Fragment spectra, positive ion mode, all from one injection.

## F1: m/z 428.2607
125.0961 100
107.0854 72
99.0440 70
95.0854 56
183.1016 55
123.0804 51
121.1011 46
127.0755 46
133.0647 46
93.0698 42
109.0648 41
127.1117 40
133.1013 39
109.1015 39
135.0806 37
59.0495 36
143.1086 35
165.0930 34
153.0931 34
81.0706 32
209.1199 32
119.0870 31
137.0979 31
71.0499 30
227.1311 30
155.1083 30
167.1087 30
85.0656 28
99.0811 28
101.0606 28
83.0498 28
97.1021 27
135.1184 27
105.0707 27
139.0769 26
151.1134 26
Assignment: Small ions: 133.1013 C10H13+, 121.1011 C9H13+, 109.1015 C8H13+, 107.0854 C8H11+, 105.0707 C8H9+, 97.1021 C7H13+, 95.0854 C7H11+, 93.0698 C7H9+, 81.0706 C6H9+, 59.0495 C3H7O+. Elutes at 244 s.

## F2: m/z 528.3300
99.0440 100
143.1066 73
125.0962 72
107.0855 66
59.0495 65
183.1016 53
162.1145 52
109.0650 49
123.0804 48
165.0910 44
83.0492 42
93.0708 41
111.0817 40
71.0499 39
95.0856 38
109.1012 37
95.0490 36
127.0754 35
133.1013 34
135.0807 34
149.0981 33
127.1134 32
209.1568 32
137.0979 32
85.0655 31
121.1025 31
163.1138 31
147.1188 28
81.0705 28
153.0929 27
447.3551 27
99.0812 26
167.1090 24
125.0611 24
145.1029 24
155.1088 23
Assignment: Small ions: 133.1013 C10H13+, 125.0611 C7H9O2+, 121.1025 C9H13+, 111.0817 C7H11O+, 109.1012 C8H13+, 107.0855 C8H11+, 95.0856 C7H11+, 93.0708 C7H9+, 81.0705 C6H9+, 59.0495 C3H7O+. Candidate ion formulas, none certain: C31H46NO6+ (95% of fragment height). Elutes at 245 s.

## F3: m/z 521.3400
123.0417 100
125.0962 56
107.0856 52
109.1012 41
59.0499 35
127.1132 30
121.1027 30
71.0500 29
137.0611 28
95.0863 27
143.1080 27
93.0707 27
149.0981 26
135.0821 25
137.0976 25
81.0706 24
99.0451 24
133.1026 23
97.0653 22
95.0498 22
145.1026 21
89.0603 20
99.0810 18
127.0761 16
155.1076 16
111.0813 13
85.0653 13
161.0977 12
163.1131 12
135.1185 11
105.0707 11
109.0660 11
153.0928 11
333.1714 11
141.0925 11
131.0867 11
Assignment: Small ions: 155.1076 C9H15O2+, 143.1080 C8H15O2+, 127.1132 C8H15O+, 109.1012 C8H13+, 109.0660 C7H9O+, 107.0856 C8H11+, 105.0707 C8H9+, 99.0451 C5H7O2+, 95.0863 C7H11+, 93.0707 C7H9+, 89.0603 C4H9O2+, 81.0706 C6H9+, 59.0499 C3H7O+. Often a marker: 89.0603 (polyethylene glycol unit); isomers are possible. Elutes at 248 s.

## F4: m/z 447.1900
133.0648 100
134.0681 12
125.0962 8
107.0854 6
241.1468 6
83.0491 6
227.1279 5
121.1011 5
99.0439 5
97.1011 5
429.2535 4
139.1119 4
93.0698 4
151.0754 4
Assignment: Small ions: 121.1011 C9H13+, 107.0854 C8H11+. Elutes at 249 s.

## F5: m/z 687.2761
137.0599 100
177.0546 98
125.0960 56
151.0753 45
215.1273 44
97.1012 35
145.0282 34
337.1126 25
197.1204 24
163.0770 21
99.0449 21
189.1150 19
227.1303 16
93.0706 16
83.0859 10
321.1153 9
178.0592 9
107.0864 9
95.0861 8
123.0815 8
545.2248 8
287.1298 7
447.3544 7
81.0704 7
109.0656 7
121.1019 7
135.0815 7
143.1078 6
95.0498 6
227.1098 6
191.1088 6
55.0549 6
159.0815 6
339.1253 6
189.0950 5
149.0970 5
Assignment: Small ions: 149.0970 C10H13O+, 143.1078 C8H15O2+, 135.0815 C9H11O+, 123.0815 C8H11O+, 121.1019 C9H13+, 107.0864 C8H11+, 97.1012 C7H13+, 95.0861 C7H11+, 93.0706 C7H9+, 83.0859 C6H11+, 81.0704 C6H9+, 55.0549 C4H7+. Elutes at 249 s.

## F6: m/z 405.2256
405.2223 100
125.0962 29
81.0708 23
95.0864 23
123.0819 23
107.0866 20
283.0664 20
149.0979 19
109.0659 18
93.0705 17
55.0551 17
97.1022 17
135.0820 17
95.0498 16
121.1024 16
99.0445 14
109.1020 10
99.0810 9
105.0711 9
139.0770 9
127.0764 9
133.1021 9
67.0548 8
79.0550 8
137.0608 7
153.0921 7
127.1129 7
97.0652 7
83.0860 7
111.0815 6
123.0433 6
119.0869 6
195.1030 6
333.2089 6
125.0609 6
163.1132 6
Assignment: Small ions: 133.1021 C10H13+, 127.1129 C8H15O+, 127.0764 C7H11O2+, 125.0609 C7H9O2+, 123.0819 C8H11O+, 121.1024 C9H13+, 111.0815 C7H11O+, 109.1020 C8H13+, 109.0659 C7H9O+, 107.0866 C8H11+, 97.1022 C7H13+, 95.0864 C7H11+, 93.0705 C7H9+, 83.0860 C6H11+, 81.0708 C6H9+, 79.0550 C6H7+, 67.0548 C5H7+, 55.0551 C4H7+. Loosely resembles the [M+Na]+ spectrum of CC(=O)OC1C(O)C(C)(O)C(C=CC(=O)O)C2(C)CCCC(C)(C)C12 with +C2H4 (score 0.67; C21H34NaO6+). Elutes at 253 s.

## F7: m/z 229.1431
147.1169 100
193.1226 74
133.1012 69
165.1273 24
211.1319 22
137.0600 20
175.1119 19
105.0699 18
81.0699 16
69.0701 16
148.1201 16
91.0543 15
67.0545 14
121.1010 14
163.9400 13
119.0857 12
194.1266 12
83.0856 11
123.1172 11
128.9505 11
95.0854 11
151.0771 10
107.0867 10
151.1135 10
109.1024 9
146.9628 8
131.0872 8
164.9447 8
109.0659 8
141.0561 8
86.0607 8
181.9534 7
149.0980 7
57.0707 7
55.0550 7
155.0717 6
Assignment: Likely formula C12H20O4 ([M+H]+, ion C12H21O4+). Elutes at 254 s.
Fragment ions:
- m/z 211.1319 C12H19O3+ (H2O lost)
- m/z 193.1226 C12H17O2+ (2 H2O lost)
- m/z 175.1119 C12H15O+ (3 H2O lost)
- m/z 165.1273 C11H17O+ (CH2O2 + H2O lost)
- m/z 155.0717 C8H11O3+ (C4H10O lost)
- m/z 147.1169 C11H15+ (CH6O4 lost)
- m/z 141.0561 C7H9O3+ (C5H12O lost)
- m/z 133.1012 C10H13+ (C2H8O4 lost)
- m/z 123.1172 C9H15+
- m/z 121.1010 C9H13+
- m/z 119.0857 C9H11+
- m/z 109.1024 C8H13+
- m/z 109.0659 C7H9O+
- m/z 107.0867 C8H11+
- m/z 105.0699 C8H9+
- m/z 95.0854 C7H11+
- m/z 91.0543 C7H7+
- m/z 83.0856 C6H11+
- m/z 81.0699 C6H9+
- m/z 69.0701 C5H9+
- m/z 67.0545 C5H7+
- m/z 57.0707 C4H9+
- m/z 55.0550 C4H7+

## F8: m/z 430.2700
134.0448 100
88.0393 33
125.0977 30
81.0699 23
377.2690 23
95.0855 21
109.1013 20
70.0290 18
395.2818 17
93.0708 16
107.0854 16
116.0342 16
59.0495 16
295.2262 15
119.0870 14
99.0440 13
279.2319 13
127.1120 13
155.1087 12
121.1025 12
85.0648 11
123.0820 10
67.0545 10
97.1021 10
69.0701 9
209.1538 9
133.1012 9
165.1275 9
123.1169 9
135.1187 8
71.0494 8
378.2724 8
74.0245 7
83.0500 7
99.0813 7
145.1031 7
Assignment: Small ions: 133.1012 C10H13+, 123.1169 C9H15+, 121.1025 C9H13+, 116.0342 C4H6NO3+, 109.1013 C8H13+, 107.0854 C8H11+, 97.1021 C7H13+, 95.0855 C7H11+, 93.0708 C7H9+, 88.0393 C3H6NO2+, 81.0699 C6H9+, 74.0245 C2H4NO2+, 70.0290 C3H4NO+, 69.0701 C5H9+, 67.0545 C5H7+, 59.0495 C3H7O+. Candidate ion formulas, none certain: C24H36N3O4+ (81% of fragment height). Elutes at 255 s.

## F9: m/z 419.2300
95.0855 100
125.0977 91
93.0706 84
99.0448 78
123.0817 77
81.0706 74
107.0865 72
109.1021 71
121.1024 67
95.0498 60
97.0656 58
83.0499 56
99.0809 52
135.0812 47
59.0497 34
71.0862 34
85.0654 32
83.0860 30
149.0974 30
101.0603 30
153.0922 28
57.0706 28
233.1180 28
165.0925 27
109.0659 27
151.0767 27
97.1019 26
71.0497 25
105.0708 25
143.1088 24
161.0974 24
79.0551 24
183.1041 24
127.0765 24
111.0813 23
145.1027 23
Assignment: Small ions: 127.0765 C7H11O2+, 123.0817 C8H11O+, 121.1024 C9H13+, 109.1021 C8H13+, 109.0659 C7H9O+, 107.0865 C8H11+, 105.0708 C8H9+, 97.1019 C7H13+, 95.0855 C7H11+, 93.0706 C7H9+, 83.0860 C6H11+, 81.0706 C6H9+, 79.0551 C6H7+, 71.0862 C5H11+, 59.0497 C3H7O+, 57.0706 C4H9+. Elutes at 257 s.

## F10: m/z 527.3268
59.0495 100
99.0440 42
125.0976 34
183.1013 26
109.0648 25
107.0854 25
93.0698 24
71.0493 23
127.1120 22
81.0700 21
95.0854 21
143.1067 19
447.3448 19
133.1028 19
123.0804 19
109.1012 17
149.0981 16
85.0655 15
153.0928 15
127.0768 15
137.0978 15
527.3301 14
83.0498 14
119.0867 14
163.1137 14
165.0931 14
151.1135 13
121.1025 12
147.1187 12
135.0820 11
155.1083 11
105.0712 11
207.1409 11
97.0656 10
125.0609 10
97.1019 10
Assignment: Small ions: 127.0768 C7H11O2+, 125.0609 C7H9O2+, 121.1025 C9H13+, 109.1012 C8H13+, 107.0854 C8H11+, 97.1019 C7H13+, 95.0854 C7H11+, 93.0698 C7H9+, 81.0700 C6H9+, 59.0495 C3H7O+. Elutes at 258 s.

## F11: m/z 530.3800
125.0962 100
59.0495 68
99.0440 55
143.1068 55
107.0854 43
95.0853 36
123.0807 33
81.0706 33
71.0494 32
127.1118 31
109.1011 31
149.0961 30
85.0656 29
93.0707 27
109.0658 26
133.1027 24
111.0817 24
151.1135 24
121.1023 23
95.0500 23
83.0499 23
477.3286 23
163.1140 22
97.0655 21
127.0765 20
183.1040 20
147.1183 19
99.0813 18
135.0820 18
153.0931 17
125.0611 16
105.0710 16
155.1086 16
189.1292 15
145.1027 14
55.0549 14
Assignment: Small ions: 127.0765 C7H11O2+, 125.0611 C7H9O2+, 121.1023 C9H13+, 111.0817 C7H11O+, 109.1011 C8H13+, 109.0658 C7H9O+, 107.0854 C8H11+, 105.0710 C8H9+, 93.0707 C7H9+, 81.0706 C6H9+, 59.0495 C3H7O+, 55.0549 C4H7+. Elutes at 259 s.

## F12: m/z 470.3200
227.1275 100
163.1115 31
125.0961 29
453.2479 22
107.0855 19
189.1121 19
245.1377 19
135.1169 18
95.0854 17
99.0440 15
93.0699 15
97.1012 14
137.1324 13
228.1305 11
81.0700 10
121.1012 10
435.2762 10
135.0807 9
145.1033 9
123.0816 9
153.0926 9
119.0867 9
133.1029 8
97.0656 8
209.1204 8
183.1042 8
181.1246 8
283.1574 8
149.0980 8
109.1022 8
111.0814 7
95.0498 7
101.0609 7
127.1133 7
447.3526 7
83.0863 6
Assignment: Small ions: 137.1324 C10H17+, 135.1169 C10H15+, 123.0816 C8H11O+, 121.1012 C9H13+, 111.0814 C7H11O+, 109.1022 C8H13+, 107.0855 C8H11+, 101.0609 C5H9O2+, 97.1012 C7H13+, 95.0854 C7H11+, 93.0699 C7H9+, 83.0863 C6H11+, 81.0700 C6H9+. Elutes at 260 s.

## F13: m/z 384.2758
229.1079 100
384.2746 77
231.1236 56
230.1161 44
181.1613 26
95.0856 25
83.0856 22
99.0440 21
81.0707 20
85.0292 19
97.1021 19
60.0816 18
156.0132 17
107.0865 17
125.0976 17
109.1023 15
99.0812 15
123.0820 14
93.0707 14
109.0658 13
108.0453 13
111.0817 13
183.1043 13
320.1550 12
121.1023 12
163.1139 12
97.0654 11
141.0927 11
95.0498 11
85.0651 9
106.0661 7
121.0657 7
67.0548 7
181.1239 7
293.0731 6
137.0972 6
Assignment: Best ion formula, uncertain: C21H38NO5+. Another ion of the same compound would help confirm this. Elutes at 262 s.
Fragment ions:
- m/z 384.2746 C21H38NO5+ precursor
- m/z 231.1236 C11H19O5+
- m/z 229.1079 C11H17O5+
- m/z 181.1239 C11H17O2+
- m/z 137.0972 C9H13O+
- m/z 121.1023 C9H13+
- m/z 121.0657 C8H9O+
- m/z 111.0817 C7H11O+
- m/z 109.1023 C8H13+
- m/z 109.0658 C7H9O+
- m/z 108.0453 C6H6NO+
- m/z 107.0865 C8H11+
- m/z 106.0661 C7H8N+
- m/z 99.0812 C6H11O+
- m/z 99.0440 C5H7O2+
- m/z 97.1021 C7H13+
- m/z 97.0654 C6H9O+
- m/z 95.0856 C7H11+
- m/z 95.0498 C6H7O+
- m/z 93.0707 C7H9+
- m/z 85.0651 C5H9O+
- m/z 85.0292 C4H5O2+
- m/z 83.0856 C6H11+
- m/z 81.0707 C6H9+
- m/z 67.0548 C5H7+
- m/z 60.0816 C3H10N+

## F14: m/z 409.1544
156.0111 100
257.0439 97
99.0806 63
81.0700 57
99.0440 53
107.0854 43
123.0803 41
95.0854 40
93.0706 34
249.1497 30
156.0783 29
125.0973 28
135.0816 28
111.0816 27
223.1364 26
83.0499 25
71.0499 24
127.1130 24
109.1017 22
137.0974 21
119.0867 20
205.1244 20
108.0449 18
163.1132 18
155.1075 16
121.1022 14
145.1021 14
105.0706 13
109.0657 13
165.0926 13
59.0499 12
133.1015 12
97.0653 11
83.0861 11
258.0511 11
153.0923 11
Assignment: Small ions: 145.1021 C11H13+, 137.0974 C9H13O+, 133.1015 C10H13+, 127.1130 C8H15O+, 125.0973 C8H13O+, 121.1022 C9H13+, 111.0816 C7H11O+, 109.1017 C8H13+, 107.0854 C8H11+, 105.0706 C8H9+, 95.0854 C7H11+, 93.0706 C7H9+, 83.0861 C6H11+, 81.0700 C6H9+, 59.0499 C3H7O+. Candidate ion formulas, none certain: C18H25N4O5S+ (100% of fragment height). Elutes at 265 s.

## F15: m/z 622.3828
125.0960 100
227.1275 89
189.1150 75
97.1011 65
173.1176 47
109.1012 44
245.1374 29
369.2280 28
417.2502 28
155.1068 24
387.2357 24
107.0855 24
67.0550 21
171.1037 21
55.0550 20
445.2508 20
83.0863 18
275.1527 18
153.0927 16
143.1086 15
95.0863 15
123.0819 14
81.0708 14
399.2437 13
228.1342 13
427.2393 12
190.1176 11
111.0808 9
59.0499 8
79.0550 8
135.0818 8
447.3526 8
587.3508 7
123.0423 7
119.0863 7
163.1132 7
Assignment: Best ion formula, uncertain: C30H56NO12+. Elutes at 270 s.
Fragment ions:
- m/z 417.2502 C21H37O8+
- m/z 387.2357 C20H35O7+
- m/z 369.2280 C20H33O6+
- m/z 245.1374 C12H21O5+
- m/z 227.1275 C12H19O4+
- m/z 173.1176 C9H17O3+
- m/z 163.1132 C11H15O+
- m/z 155.1068 C9H15O2+
- m/z 135.0818 C9H11O+
- m/z 125.0960 C8H13O+
- m/z 123.0819 C8H11O+
- m/z 119.0863 C9H11+
- m/z 111.0808 C7H11O+
- m/z 109.1012 C8H13+
- m/z 107.0855 C8H11+
- m/z 97.1011 C7H13+
- m/z 95.0863 C7H11+
- m/z 83.0863 C6H11+
- m/z 81.0708 C6H9+
- m/z 79.0550 C6H7+
- m/z 67.0550 C5H7+
- m/z 59.0499 C3H7O+
- m/z 55.0550 C4H7+

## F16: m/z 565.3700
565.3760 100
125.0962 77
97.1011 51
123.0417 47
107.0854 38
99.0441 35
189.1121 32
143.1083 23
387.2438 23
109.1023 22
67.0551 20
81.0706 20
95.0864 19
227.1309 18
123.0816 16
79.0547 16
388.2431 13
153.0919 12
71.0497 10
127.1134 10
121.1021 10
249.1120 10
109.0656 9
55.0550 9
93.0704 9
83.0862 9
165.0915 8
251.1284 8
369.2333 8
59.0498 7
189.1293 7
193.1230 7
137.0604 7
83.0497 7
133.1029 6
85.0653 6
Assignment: Small ions: 123.0816 C8H11O+, 121.1021 C9H13+, 109.1023 C8H13+, 107.0854 C8H11+, 97.1011 C7H13+, 95.0864 C7H11+, 93.0704 C7H9+, 83.0862 C6H11+, 81.0706 C6H9+, 79.0547 C6H7+, 67.0551 C5H7+, 59.0498 C3H7O+, 55.0550 C4H7+. Elutes at 276 s.

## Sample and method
Species: Homo sapiens
MS platform: Q Exactive
Preparation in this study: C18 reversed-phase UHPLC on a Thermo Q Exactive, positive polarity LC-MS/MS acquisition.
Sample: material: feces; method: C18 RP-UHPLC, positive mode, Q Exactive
Study: ONR HumanStudy
Repository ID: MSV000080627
